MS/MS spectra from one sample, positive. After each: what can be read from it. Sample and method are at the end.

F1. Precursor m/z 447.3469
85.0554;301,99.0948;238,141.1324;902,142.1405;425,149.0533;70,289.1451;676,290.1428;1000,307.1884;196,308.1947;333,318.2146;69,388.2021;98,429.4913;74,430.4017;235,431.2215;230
Ion formula probably C28H47O4+. This scan alone may not settle the call. Much of the strong signal is not assigned to this ion. Elutes at 30.1 min.

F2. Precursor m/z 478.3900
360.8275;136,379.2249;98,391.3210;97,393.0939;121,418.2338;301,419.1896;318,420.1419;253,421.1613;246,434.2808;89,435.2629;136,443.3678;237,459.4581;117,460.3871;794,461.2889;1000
Ion formula probably C29H52NO4+. This scan alone may not settle the call. Elutes at 29.9 min.

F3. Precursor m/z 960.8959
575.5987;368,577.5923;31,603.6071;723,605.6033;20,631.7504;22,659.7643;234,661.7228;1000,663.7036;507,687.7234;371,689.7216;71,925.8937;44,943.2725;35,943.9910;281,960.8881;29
Ion formula probably C61H118NO6+. Confidence 0.77. Elutes at 30.3 min.
Peak formulas, by exact mass: 603.6071: C41H79O2+; 661.7228: C46H93O+; 663.7036: C45H91O2+; 960.8881: C61H118NO6+ (precursor)

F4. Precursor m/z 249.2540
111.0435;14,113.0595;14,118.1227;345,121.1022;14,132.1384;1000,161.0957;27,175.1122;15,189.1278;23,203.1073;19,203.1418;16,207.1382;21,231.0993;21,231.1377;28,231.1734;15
Low-mass fragments fit 132.1384 C7H18NO+, 118.1227 C6H16NO+. Elutes at 30.1 min.

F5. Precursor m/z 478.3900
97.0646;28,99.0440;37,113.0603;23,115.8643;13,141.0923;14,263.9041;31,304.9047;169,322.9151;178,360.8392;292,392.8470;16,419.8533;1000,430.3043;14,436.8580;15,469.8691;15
Ion formula probably C29H52NO4+. This scan alone may not settle the call. Much of the strong signal is not assigned to this ion. Elutes at 30.2 min.

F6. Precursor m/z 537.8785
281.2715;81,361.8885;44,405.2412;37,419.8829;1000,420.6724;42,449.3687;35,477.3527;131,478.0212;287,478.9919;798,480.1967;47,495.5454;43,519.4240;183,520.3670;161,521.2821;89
Reads as inorganic or metal-containing ion. This scan alone may not settle the call. Confidence 0.78. Elutes at 30.4 min.

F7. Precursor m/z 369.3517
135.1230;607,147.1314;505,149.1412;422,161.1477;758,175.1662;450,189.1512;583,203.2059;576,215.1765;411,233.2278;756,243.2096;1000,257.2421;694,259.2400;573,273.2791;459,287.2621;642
Ion formula probably C27H45+. Much of the strong signal is not assigned to this ion. Elutes at 30.2 min.

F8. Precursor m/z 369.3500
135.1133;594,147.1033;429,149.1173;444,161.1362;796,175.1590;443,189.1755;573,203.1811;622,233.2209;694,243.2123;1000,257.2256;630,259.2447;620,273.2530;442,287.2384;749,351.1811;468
Ion formula probably C27H45+. This scan alone may not settle the call. Elutes at 30.1 min.

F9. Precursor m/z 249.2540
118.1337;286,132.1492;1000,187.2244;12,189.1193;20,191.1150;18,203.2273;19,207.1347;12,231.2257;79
No annotation. Elutes at 30.1 min.

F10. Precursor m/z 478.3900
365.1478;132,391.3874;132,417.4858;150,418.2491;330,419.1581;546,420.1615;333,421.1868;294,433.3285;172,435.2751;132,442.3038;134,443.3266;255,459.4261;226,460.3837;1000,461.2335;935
Ion formula probably C29H52NO4+. This scan alone may not settle the call. Elutes at 30.2 min.

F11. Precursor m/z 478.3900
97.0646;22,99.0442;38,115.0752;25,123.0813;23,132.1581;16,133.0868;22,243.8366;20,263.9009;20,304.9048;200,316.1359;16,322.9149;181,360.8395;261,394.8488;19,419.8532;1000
Ion formula probably C29H52NO4+. This scan alone may not settle the call. Much of the strong signal is not assigned to this ion. Elutes at 29.9 min.

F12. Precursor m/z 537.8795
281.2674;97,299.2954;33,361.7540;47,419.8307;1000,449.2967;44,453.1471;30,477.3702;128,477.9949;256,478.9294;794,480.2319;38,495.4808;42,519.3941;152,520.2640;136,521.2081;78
Reads as inorganic or metal-containing ion. This scan alone may not settle the call. Confidence 0.78. Elutes at 30.0 min.

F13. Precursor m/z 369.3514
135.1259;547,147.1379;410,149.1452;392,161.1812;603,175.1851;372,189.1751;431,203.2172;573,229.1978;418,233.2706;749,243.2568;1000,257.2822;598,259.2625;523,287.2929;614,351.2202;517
Composition C27H45+; not identified further. This scan alone may not settle the call. Elutes at 30.5 min.

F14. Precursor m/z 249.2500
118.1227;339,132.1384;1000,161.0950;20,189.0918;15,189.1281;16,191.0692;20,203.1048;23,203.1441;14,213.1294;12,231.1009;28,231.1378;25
Not annotated. Elutes at 30.4 min.

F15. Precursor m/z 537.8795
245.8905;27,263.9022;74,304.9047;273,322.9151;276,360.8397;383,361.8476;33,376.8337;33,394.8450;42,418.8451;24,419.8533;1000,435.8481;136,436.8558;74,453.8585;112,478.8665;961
Reads as inorganic or metal-containing ion. Confidence 0.80. Elutes at 30.0 min.

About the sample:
Acquired on: LTQ Velos ETD
Study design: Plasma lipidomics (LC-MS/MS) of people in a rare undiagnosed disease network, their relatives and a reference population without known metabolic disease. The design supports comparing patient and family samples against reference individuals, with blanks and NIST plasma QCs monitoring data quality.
Run type: pooled QC
Method: LC-MS/MS lipidomics positive mode
Title: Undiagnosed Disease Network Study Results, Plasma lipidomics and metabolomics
